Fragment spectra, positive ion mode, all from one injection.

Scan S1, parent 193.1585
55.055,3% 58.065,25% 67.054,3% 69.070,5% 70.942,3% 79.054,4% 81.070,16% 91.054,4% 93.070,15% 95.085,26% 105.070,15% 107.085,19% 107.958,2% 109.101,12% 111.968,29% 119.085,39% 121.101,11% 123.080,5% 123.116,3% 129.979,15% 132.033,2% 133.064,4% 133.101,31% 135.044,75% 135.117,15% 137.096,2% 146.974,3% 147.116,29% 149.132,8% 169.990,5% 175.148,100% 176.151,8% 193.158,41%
Likely formula C13H20O ([M+H]+, ion C13H21O+). Confidence 0.79. Elutes at 6.2 min.
Peaks: 69.070 = C5H9+ (loss of C8H12O); 81.070 = C6H9+ (loss of C7H12O); 93.070 = C7H9+ (loss of C6H12O); 95.085 = C7H11+ (loss of C6H10O); 105.070 = C8H9+ (loss of C5H12O); 107.085 = C8H11+ (loss of C5H10O); 109.101 = C8H13+ (loss of C5H8O); 119.085 = C9H11+ (loss of C4H10O); 121.101 = C9H13+ (loss of C4H8O); 123.080 = C8H11O+ (loss of C5H10); 133.101 = C10H13+ (loss of C3H8O); 135.117 = C10H15+ (loss of C3H6O); 147.116 = C11H15+ (loss of C2H6O); 149.132 = C11H17+ (loss of C2H4O); 175.148 = C13H19+ (loss of H2O); 193.158 = C13H21O+ precursor

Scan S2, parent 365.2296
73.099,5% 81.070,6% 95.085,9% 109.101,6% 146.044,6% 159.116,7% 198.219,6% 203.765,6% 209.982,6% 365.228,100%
Tentative composition C19H34NaO5+. This scan alone may not settle the call. Elutes at 6.1 min.

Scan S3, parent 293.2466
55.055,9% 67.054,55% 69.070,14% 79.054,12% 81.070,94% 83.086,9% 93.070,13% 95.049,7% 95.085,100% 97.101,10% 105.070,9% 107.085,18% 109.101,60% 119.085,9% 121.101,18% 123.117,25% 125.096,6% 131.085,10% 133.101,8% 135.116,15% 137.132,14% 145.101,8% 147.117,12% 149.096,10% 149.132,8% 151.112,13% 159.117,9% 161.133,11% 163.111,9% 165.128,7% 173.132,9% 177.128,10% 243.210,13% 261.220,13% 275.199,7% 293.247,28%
A weak lead: FA 18:3 methyl ester, C19H32O2, [M+H]+. Confidence 0.84. Elutes at 6.2 min.
Peaks: 55.055 = C4H7+; 67.054 = C5H7+; 69.070 = C5H9+; 79.054 = C6H7+; 81.070 = C6H9+; 83.086 = C6H11+; 93.070 = C7H9+; 95.049 = C6H7O+ (loss of C13H26O); 95.085 = C7H11+ (loss of C12H22O2); 97.101 = C7H13+ (loss of C12H20O2); 105.070 = C8H9+ (loss of C11H24O2); 107.085 = C8H11+ (loss of C11H22O2); 109.101 = C8H13+ (loss of C11H20O2); 119.085 = C9H11+ (loss of C10H22O2); 121.101 = C9H13+ (loss of C10H20O2); 123.117 = C9H15+ (loss of C10H18O2); 125.096 = C8H13O+ (loss of C11H20O); 131.085 = C10H11+ (loss of C9H22O2); 133.101 = C10H13+ (loss of C9H20O2); 135.116 = C10H15+ (loss of C9H18O2); 137.132 = C10H17+ (loss of C9H16O2); 145.101 = C11H13+ (loss of C8H20O2); 147.117 = C11H15+ (loss of C8H18O2); 149.096 = C10H13O+ (loss of C9H20O); 149.132 = C11H17+ (loss of C8H16O2); 151.112 = C10H15O+ (loss of C9H18O); 159.117 = C12H15+ (loss of C7H18O2); 161.133 = C12H17+ (loss of C7H16O2); 163.111 = C11H15O+ (loss of C8H18O); 165.128 = C11H17O+ (loss of C8H16O); 177.128 = C12H17O+ (loss of C7H16O); 243.210 = C18H27+ (loss of CH6O2); 261.220 = C18H29O+ (loss of CH4O); 293.247 = C19H33O2+ precursor

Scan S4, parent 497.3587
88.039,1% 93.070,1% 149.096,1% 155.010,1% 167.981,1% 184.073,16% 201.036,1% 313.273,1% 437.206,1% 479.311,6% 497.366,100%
By mass alone: 149.096 C10H13O+, 93.070 C7H9+, 88.039 C3H6NO2+. Elutes at 6.2 min.

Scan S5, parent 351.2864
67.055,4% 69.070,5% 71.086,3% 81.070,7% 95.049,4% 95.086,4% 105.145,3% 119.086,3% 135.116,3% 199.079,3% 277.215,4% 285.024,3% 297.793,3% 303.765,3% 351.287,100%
Tentative composition C20H40NaO3+. This scan alone may not settle the call. Confidence 0.69. Elutes at 6.1 min.
Peaks: 67.055 = C5H7+; 69.070 = C5H9+; 71.086 = C5H11+; 81.070 = C6H9+; 95.049 = C6H7O+; 95.086 = C7H11+; 119.086 = C9H11+; 135.116 = C10H15+; 351.287 = C20H40NaO3+ precursor
Chance of each structure for C20H40O3 [M+Na]+: Glycol stearate, CCCCCCCCCCCCCCCCCC(=O)OCCO, p=14%; methyl 19-hydroxynonadecanoate, COC(=O)CCCCCCCCCCCCCCCCCCO, p=5%; not listed, p=81%

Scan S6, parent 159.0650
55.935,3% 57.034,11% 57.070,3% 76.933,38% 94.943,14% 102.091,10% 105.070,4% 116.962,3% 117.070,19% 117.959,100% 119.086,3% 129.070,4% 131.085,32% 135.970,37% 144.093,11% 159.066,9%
Reads as inorganic or metal-containing ion. This scan alone may not settle the call. Confidence 0.78. Elutes at 6.3 min.

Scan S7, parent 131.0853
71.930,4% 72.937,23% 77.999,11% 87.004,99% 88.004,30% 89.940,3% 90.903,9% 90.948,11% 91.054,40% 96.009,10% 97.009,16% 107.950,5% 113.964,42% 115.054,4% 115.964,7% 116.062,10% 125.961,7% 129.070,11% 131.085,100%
Tentative composition C10H11+. Much of the strong signal is not assigned to this ion. Elutes at 6.1 min.

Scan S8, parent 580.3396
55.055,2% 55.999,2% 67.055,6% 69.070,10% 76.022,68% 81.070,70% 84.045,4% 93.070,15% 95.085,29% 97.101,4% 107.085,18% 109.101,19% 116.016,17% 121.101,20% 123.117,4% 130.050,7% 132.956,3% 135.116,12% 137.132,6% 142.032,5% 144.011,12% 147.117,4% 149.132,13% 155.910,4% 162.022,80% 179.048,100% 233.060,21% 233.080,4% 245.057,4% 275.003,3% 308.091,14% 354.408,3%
Likely formula C30H49N3O6S ([M+H]+, ion C30H50N3O6S+). Class: Carboxylic acids and derivatives. Confidence 0.89. Elutes at 6.1 min.
Peaks: 67.055 = C5H7+; 69.070 = C5H9+; 76.022 = C2H6NS+; 81.070 = C6H9+; 84.045 = C4H6NO+; 93.070 = C7H9+; 95.085 = C7H11+; 107.085 = C8H11+; 109.101 = C8H13+; 116.016 = C4H6NOS+; 121.101 = C9H13+; 123.117 = C9H15+; 130.050 = C5H8NO3+; 135.116 = C10H15+; 137.132 = C10H17+; 142.032 = C6H8NOS+; 144.011 = C5H6NO2S+; 147.117 = C11H15+; 149.132 = C11H17+; 162.022 = C5H8NO3S+
Chance of each structure for C30H49N3O6S [M+H]+: CC(C)=CCCC(C)=CCCC(C)=CCCC(C)=CCSCC(NC(=O)CCC(N)C(=O)O)C(=O)NCC(=O)O, p=47%; CC(C)=CCCC(C)=CCCC(C)=CCCC(C)=CCNC(CCC(=O)NC(CS)C(=O)NCC(=O)O)C(=O)O, p=14%; not listed, p=39%

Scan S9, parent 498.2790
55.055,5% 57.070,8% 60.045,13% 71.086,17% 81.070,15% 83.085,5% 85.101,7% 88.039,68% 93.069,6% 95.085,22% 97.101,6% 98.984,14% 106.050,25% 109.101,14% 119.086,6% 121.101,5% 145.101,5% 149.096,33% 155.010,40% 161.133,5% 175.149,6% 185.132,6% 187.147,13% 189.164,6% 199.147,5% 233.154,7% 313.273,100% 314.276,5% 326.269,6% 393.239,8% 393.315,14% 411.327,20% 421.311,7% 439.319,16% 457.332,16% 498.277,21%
By mass alone: 149.096 C10H13O+, 121.101 C9H13+, 119.086 C9H11+, 109.101 C8H13+, 106.050 C3H8NO3+, 97.101 C7H13+, 95.085 C7H11+, 93.069 C7H9+, 88.039 C3H6NO2+, 85.101 C6H13+, 83.085 C6H11+, 81.070 C6H9+, 71.086 C5H11+, 60.045 C2H6NO+, 57.070 C4H9+. Elutes at 6.1 min.

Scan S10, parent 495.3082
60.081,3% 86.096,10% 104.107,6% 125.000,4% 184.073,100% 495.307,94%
By mass alone: 104.107 C5H14NO+, 86.096 C5H12N+. Elutes at 6.2 min.

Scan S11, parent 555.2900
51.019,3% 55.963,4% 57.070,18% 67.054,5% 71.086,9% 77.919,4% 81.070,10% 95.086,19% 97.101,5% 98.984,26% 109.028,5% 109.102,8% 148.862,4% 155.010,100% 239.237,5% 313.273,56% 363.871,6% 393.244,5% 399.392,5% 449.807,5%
Probably LPI 16:0, C25H49O12P, as [M+H-H2O]+. Confidence 0.81. Elutes at 6.1 min.
Peaks: 57.070 = C4H9+; 67.054 = C5H7+; 71.086 = C5H11+; 81.070 = C6H9+; 95.086 = C7H11+; 97.101 = C7H13+; 98.984 = H4O4P+; 109.028 = C6H5O2+; 109.102 = C8H13+; 155.010 = C3H8O5P+; 239.237 = C16H31O+; 313.273 = C19H37O3+

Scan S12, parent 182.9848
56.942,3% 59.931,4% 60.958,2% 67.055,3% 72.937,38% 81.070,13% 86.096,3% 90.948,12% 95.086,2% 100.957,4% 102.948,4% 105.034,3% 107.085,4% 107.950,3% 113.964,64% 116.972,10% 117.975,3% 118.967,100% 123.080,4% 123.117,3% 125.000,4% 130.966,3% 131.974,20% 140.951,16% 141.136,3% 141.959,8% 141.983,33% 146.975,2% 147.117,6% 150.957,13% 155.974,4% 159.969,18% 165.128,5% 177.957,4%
Reads as inorganic or metal-containing ion. Confidence 0.80. Elutes at 6.3 min.

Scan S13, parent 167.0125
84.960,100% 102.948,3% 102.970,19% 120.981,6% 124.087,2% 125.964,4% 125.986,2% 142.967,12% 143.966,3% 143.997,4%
Reads as inorganic or metal-containing ion. Confidence 0.80. Elutes at 6.2 min.

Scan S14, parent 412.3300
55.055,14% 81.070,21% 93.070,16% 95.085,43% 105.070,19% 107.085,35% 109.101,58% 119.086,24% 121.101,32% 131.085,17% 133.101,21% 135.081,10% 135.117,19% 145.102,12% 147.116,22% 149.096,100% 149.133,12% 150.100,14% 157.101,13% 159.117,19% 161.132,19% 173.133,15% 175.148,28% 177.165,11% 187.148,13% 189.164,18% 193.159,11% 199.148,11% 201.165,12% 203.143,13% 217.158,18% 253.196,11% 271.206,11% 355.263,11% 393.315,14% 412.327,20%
By mass alone: 173.133 C13H17+, 161.132 C12H17+, 159.117 C12H15+, 157.101 C12H13+, 149.133 C11H17+, 149.096 C10H13O+, 147.116 C11H15+, 145.102 C11H13+, 135.117 C10H15+, 135.081 C9H11O+, 133.101 C10H13+, 131.085 C10H11+, 121.101 C9H13+, 119.086 C9H11+, 109.101 C8H13+, 107.085 C8H11+, 105.070 C8H9+, 95.085 C7H11+, 93.070 C7H9+, 81.070 C6H9+, 55.055 C4H7+. Elutes at 6.2 min.

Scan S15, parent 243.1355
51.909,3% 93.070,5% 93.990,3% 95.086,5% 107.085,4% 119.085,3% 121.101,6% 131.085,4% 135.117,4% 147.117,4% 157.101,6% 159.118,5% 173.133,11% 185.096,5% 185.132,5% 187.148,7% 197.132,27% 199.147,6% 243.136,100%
Tentative composition C14H20NaO2+. Confidence 0.66. Elutes at 6.1 min.
Peaks: 93.070 = C7H9+ (loss of C7H11NaO2); 95.086 = C7H11+ (loss of C7H9NaO2); 107.085 = C8H11+ (loss of C6H9NaO2); 119.085 = C9H11+ (loss of C5H9NaO2); 121.101 = C9H13+ (loss of C5H7NaO2); 131.085 = C10H11+ (loss of C4H9NaO2); 135.117 = C10H15+ (loss of C4H5NaO2); 147.117 = C11H15+ (loss of C3H5NaO2); 157.101 = C12H13+ (loss of C2H7NaO2); 173.133 = C13H17+ (loss of CH3NaO2); 185.132 = C14H17+ (loss of H3NaO2); 243.136 = C14H20NaO2+ precursor

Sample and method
Source: Mus musculus
Instrument: Q Exactive
Study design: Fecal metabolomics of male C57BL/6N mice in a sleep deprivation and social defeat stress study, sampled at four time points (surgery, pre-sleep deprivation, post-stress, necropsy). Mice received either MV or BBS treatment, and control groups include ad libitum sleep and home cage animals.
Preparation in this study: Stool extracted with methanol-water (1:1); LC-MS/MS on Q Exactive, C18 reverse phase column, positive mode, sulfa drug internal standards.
Time: pre sleep deprivation
Latitude and longitude as deposited: 42.06 N, 87.67 W
Sleep: ad libitum
Method: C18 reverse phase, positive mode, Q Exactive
Treatment: BBS (control)
Extract: methanol-water (1:1)
Material: stool
Strain: C57BL/6N
Study: ONR Primary - Stool
